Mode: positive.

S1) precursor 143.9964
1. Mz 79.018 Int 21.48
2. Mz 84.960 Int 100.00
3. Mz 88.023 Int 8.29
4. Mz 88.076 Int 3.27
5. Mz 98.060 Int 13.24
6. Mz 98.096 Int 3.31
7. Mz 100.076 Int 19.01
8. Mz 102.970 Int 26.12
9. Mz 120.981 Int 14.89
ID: Likely calcium adduct ion: CaC3H6NO3+. RT 3.2 min.

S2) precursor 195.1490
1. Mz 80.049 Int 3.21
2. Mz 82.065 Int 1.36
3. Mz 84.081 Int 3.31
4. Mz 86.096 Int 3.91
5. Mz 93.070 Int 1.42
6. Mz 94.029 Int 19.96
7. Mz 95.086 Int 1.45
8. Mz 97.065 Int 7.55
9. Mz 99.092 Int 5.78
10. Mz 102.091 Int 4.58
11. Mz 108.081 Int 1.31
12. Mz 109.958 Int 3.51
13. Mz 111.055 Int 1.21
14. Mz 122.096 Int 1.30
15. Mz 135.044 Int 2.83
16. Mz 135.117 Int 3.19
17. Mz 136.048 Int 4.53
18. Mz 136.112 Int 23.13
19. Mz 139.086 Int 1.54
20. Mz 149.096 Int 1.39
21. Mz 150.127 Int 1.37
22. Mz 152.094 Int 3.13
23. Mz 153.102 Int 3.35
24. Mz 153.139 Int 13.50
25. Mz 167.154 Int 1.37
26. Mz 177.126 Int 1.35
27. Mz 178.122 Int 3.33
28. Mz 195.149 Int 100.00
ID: Tentative composition C11H19N2O+. RT 2.8 min.
Peak formulas, by exact mass: 80.049 C5H6N+ loss of C6H13NO | 82.065 C5H8N+ loss of C6H11NO | 84.081 C5H10N+ loss of C6H9NO | 86.096 C5H12N+ loss of C6H7NO | 93.070 C7H9+ loss of C4H10N2O | 94.029 C5H4NO+ loss of C6H15N | 95.086 C7H11+ loss of C4H8N2O | 97.065 C6H9O+ loss of C5H10N2 | 99.092 C5H11N2+ loss of C6H8O | 102.091 C5H12NO+ loss of C6H7N | 108.081 C7H10N+ loss of C4H9NO | 111.055 C5H7N2O+ loss of C6H12 | 122.096 C8H12N+ loss of C3H7NO | 135.117 C10H15+ loss of CH4N2O | 136.112 C9H14N+ loss of C2H5NO | 139.086 C7H11N2O+ loss of C4H8 | 149.096 C10H13O+ loss of CH6N2 | 150.127 C10H16N+ loss of CH3NO | 152.094 C8H12N2O+• | 153.102 C8H13N2O+ loss of C3H6 | 153.139 C9H17N2+ loss of C2H2O | 167.154 C10H19N2+ loss of CO | 178.122 C11H16NO+ loss of NH3 | 195.149 C11H19N2O+ precursor

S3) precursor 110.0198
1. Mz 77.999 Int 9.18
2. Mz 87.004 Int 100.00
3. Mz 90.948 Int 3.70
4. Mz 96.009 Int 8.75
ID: Likely magnesium adduct ion: MgC2H4N3O+. RT 3.1 min.

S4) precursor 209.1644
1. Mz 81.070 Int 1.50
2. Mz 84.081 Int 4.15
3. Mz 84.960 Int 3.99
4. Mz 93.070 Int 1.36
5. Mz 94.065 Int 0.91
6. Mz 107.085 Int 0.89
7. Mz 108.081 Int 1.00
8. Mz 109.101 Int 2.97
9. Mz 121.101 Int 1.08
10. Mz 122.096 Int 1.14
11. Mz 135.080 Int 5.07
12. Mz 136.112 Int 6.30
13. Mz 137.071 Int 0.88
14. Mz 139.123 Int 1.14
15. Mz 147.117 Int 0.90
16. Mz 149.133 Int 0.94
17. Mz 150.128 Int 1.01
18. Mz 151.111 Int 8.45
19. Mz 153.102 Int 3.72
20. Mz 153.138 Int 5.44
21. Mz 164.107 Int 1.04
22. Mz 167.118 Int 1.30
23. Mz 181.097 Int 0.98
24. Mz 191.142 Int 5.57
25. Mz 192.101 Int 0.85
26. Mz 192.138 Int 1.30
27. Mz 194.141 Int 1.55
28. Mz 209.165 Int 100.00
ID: C12H21N2O+; most likely C12H20N2O as [M+H]+. No structure assigned. RT 3.1 min.
Peak formulas, by exact mass: 81.070 C6H9+ loss of C6H12N2O | 84.081 C5H10N+ loss of C7H11NO | 93.070 C7H9+ loss of C5H12N2O | 94.065 C6H8N+ loss of C6H13NO | 107.085 C8H11+ loss of C4H10N2O | 108.081 C7H10N+ loss of C5H11NO | 109.101 C8H13+ loss of C4H8N2O | 121.101 C9H13+ loss of C3H8N2O | 122.096 C8H12N+ loss of C4H9NO | 135.080 C9H11O+ loss of C3H10N2 | 136.112 C9H14N+ loss of C3H7NO | 137.071 C7H9N2O+ loss of C5H12 | 139.123 C8H15N2+ loss of C4H6O | 147.117 C11H15+ loss of CH6N2O | 149.133 C11H17+ loss of CH4N2O | 150.128 C10H16N+ loss of C2H5NO | 151.111 C10H15O+ loss of C2H6N2 | 153.102 C8H13N2O+ loss of C4H8 | 153.138 C9H17N2+ loss of C3H4O | 164.107 C10H14NO+ loss of C2H7N | 167.118 C9H15N2O+ loss of C3H6 | 192.138 C12H18NO+ loss of NH3 | 194.141 C11H18N2O+• | 209.165 C12H21N2O+ precursor

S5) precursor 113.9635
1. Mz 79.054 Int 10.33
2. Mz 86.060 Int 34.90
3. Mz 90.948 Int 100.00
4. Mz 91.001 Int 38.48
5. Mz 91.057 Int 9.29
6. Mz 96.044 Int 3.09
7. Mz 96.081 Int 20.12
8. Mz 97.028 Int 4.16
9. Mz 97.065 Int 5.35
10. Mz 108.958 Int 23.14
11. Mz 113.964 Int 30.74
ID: Unassigned. RT 3.1 min.

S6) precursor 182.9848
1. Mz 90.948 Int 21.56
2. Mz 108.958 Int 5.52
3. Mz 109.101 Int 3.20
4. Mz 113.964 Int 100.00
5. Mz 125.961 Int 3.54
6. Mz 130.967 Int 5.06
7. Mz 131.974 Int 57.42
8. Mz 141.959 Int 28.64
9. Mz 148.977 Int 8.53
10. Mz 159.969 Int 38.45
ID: Likely inorganic or metal-containing ion. RT 2.8 min.

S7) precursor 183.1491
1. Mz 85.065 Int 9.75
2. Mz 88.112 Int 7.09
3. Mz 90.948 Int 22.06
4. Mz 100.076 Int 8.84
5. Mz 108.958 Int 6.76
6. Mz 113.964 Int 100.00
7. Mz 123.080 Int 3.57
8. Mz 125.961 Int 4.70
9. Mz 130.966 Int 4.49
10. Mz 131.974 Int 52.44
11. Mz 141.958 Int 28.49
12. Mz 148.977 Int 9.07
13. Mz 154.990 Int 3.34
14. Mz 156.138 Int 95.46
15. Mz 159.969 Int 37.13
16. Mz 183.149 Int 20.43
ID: The ion is C10H19N2O+. This scan alone may not settle the call. Much of the strong signal is not assigned to this ion. RT 2.7 min.

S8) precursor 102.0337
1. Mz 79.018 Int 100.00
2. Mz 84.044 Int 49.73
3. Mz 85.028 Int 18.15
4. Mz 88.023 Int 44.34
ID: Not annotated. RT 2.6 min.

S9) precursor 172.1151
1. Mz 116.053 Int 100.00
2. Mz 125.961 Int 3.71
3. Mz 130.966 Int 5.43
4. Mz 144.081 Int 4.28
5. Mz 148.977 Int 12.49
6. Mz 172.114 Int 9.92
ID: C9H18NS+; most likely C9H17NS as [M+H]+. No structure assigned. RT 3.2 min.
Peak formulas, by exact mass: 116.053 C5H10NS+ loss of C4H8 | 172.114 C9H18NS+ precursor
Candidates for C9H17NS [M+H]+, with the chance of each: CC1=NC(CC(C)C)SC1C: 7% | CCC(C)CCCCN=C=S (in silico): 3% | something else: 90%

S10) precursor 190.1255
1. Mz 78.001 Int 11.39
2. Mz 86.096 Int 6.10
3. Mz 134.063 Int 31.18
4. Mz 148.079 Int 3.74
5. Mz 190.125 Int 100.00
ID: C9H20NOS+; most likely C9H19NOS as [M+H]+. No structure assigned. RT 3.2 min.
Peak formulas, by exact mass: 78.001 CH4NOS+ loss of C8H16 | 86.096 C5H12N+ loss of C4H8OS | 134.063 C5H12NOS+ loss of C4H8 | 148.079 C6H14NOS+ loss of C3H6 | 190.125 C9H20NOS+ precursor

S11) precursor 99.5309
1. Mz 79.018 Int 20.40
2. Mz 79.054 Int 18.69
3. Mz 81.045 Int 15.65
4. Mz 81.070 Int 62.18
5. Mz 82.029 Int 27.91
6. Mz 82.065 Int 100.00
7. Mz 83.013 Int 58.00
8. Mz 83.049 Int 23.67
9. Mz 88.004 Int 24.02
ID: Unknown. RT 3.2 min.

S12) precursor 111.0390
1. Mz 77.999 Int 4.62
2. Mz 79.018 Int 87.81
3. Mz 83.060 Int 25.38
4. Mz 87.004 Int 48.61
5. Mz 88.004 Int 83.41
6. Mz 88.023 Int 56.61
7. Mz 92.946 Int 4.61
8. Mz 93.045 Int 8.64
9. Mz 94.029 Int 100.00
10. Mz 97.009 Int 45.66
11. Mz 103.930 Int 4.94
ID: No confident match or formula. RT 3.1 min.

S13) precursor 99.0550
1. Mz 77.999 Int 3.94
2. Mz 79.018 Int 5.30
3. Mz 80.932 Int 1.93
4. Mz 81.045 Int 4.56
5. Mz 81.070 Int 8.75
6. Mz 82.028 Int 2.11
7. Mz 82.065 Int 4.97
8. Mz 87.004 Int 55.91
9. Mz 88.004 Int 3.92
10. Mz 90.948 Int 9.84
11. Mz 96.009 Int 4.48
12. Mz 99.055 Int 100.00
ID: The ion is C4H7N2O+. This scan alone may not settle the call. RT 3.2 min.

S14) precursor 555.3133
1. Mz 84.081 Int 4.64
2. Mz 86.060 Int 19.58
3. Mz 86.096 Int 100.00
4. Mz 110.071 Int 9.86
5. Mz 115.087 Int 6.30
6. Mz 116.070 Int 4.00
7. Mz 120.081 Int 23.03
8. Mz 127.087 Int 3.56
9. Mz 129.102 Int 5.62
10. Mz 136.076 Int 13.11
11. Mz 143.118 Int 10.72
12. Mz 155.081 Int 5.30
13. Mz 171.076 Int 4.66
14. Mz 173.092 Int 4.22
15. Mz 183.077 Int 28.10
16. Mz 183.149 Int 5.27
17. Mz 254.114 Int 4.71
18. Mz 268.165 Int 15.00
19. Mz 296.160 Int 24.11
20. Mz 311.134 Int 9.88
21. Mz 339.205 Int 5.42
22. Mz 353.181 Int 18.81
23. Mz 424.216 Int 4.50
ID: Tentative composition C25H43N6O8+. This scan alone may not settle the call. RT 2.6 min.
Peak formulas, by exact mass: 84.081 C5H10N+ | 86.060 C4H8NO+ | 86.096 C5H12N+ | 110.071 C5H8N3+ | 115.087 C5H11N2O+ | 116.070 C5H10NO2+ | 120.081 C8H10N+ | 129.102 C6H13N2O+ | 136.076 C8H10NO+ | 143.118 C7H15N2O+ | 155.081 C7H11N2O2+ | 171.076 C7H11N2O3+ | 173.092 C7H13N2O3+ | 183.077 C8H11N2O3+ | 183.149 C10H19N2O+ | 254.114 C11H16N3O4+ | 268.165 C13H22N3O3+ | 296.160 C14H22N3O4+ | 311.134 C13H19N4O5+ | 353.181 C16H25N4O5+

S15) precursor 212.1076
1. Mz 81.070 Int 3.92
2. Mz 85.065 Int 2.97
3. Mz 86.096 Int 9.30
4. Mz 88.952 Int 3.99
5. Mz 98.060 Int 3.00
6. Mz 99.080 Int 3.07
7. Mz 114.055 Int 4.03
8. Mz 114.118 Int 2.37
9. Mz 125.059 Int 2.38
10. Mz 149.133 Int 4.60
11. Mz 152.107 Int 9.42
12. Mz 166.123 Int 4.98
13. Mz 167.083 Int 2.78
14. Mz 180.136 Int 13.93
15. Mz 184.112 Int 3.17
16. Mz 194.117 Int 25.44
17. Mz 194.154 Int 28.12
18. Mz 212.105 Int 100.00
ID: Precursor loses CO to 184.112. Fragments with one fitting formula: 149.133 C11H17+, 86.096 C5H12N+. Often a marker: 86.096 (leucine or isoleucine immonium); isomers are possible. RT 3.2 min.

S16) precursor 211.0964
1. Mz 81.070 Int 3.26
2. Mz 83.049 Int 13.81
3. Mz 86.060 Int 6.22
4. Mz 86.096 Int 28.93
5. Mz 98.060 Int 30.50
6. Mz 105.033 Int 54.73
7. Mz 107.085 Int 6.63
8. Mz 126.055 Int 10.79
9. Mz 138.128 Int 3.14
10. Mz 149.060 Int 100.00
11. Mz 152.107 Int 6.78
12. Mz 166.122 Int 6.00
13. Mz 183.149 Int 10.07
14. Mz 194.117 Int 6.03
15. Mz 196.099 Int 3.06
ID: Fragments with one fitting formula: 107.085 C8H11+, 86.060 C4H8NO+, 83.049 C5H7O+. RT 2.7 min.

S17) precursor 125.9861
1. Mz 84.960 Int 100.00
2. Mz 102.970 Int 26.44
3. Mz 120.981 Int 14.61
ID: Likely calcium adduct ion: CaC3H4NO2+. RT 2.8 min.

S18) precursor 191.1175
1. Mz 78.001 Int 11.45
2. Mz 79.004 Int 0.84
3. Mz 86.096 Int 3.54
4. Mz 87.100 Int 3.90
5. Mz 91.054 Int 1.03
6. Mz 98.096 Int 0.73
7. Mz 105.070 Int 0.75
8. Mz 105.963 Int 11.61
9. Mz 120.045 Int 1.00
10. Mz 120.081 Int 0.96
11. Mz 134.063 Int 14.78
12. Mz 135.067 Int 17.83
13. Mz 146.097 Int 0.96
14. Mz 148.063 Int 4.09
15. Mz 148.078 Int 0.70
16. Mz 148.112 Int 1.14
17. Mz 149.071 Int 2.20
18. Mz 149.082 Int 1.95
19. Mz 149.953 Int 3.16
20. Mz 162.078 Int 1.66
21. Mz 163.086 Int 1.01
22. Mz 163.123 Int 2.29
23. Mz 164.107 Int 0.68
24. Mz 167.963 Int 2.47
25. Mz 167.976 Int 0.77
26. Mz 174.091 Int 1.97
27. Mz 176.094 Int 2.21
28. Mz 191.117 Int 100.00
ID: The ion is C11H15N2O+. RT 3.2 min.

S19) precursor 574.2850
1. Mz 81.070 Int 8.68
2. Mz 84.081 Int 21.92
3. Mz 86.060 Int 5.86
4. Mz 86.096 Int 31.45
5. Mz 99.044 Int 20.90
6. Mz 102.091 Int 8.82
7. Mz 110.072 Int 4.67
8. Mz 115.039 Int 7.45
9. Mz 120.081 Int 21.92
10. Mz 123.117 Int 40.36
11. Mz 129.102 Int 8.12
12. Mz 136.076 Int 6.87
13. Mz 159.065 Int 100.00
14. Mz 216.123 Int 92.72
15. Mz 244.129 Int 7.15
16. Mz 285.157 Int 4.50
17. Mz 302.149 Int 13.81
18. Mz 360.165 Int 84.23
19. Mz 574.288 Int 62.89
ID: Tentative composition C27H44NO12+. RT 2.9 min.
Peak formulas, by exact mass: 81.070 C6H9+ | 84.081 C5H10N+ | 86.060 C4H8NO+ | 86.096 C5H12N+ | 99.044 C5H7O2+ | 102.091 C5H12NO+ | 115.039 C5H7O3+ | 120.081 C8H10N+ | 123.117 C9H15+ | 136.076 C8H10NO+ | 159.065 C7H11O4+ | 216.123 C10H18NO4+ | 360.165 C16H26NO8+ | 574.288 C27H44NO12+ precursor

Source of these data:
Source: Homo sapiens
Instrument: Q Exactive
Clinical group: no disease reported
Method: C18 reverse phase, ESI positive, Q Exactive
Material: tooth powder
Extract: methanol-water (1:1)
Title: phase2 1000 teeth
Tags: Teeth, Stains
